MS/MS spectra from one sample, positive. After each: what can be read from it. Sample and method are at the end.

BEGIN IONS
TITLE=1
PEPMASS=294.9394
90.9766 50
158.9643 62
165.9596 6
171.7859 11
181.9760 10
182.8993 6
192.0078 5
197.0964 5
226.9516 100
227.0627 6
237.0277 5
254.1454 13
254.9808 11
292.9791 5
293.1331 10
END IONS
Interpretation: Likely inorganic or metal-containing ion. RT = 871 s

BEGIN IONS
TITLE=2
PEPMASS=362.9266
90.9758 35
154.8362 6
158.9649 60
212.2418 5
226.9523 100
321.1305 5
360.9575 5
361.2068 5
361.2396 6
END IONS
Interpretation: Likely inorganic or metal-containing ion. RT = 869 s

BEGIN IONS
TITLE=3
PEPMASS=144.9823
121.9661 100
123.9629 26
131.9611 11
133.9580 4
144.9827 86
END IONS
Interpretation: Likely inorganic or metal-containing ion. RT = 860 s

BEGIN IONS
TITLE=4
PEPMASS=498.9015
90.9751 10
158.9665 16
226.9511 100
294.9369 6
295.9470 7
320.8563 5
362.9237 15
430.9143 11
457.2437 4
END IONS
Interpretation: Likely inorganic or metal-containing ion. RT = 872 s

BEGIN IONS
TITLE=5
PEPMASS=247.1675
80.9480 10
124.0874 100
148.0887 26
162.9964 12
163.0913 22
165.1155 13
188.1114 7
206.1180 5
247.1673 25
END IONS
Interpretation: Tentative composition C16H23O2+. RT = 873 s

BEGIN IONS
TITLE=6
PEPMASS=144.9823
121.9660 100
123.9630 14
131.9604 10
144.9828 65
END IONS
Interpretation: Likely inorganic or metal-containing ion. RT = 864 s

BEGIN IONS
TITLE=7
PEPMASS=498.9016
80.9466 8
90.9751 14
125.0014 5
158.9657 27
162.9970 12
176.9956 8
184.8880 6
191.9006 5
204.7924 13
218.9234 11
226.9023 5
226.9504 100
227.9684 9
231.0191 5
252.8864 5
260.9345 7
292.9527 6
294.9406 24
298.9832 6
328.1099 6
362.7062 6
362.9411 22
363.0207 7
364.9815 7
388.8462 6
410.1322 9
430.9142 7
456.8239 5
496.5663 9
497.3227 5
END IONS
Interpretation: Likely inorganic or metal-containing ion. This scan alone may not settle the call. RT = 869 s

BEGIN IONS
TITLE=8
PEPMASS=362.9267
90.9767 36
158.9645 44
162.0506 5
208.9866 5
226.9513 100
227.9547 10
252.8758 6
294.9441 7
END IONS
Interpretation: Likely inorganic or metal-containing ion. RT = 872 s

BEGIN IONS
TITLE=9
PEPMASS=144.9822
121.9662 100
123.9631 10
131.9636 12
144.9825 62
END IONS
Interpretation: Likely inorganic or metal-containing ion. RT = 866 s

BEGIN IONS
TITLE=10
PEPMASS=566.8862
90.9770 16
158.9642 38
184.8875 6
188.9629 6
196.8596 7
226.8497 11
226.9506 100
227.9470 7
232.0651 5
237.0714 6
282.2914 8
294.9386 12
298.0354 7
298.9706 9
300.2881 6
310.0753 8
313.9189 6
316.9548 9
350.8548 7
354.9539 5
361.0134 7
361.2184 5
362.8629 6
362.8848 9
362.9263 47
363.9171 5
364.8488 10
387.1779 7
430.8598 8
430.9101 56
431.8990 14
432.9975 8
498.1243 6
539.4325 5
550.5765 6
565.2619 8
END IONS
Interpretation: Likely inorganic or metal-containing ion. This scan alone may not settle the call. RT = 868 s

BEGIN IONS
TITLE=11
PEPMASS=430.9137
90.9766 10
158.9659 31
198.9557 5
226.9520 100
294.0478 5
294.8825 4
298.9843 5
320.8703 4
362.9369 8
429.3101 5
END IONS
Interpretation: Likely inorganic or metal-containing ion. RT = 871 s

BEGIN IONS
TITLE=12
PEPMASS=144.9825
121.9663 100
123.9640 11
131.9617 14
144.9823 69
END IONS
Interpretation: Tentative composition C5H2N2NaS+. This scan alone may not settle the call. Some main peaks are unassigned, so the spectrum may be mixed. RT = 873 s

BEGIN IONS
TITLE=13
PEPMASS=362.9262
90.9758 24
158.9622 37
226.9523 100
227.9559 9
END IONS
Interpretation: Likely inorganic or metal-containing ion. RT = 871 s

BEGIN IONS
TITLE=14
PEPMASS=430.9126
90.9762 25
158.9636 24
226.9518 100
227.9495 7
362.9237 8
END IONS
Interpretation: Likely inorganic or metal-containing ion. RT = 873 s

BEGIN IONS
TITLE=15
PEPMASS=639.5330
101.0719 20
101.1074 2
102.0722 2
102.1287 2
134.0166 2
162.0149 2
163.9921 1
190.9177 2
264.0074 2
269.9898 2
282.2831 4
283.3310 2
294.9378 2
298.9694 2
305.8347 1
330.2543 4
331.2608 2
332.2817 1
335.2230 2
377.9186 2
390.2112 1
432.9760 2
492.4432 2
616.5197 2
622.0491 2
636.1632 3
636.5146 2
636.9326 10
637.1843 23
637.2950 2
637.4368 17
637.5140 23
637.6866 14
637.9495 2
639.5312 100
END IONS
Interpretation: Small ions: 102.1287 C6H16N+, 101.1074 C5H13N2+, 101.0719 C4H9N2O+. RT = 863 s

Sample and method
Sample origin: Mus musculus
Acquired on: maXis
Preparation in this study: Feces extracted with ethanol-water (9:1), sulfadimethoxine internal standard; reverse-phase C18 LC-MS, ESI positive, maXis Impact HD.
Sample metadata: health: NASH, obesity, HCC, ABX; time: 11 months; extract: ethanol-water (9:1); material: feces; antibiotics: ampicillin, vancomycin, neomycin, metronidazole; treatment: high-fat diet; method: reverse phase C18, ESI positive, maXis Impact HD; strain: C57Bl/6
Data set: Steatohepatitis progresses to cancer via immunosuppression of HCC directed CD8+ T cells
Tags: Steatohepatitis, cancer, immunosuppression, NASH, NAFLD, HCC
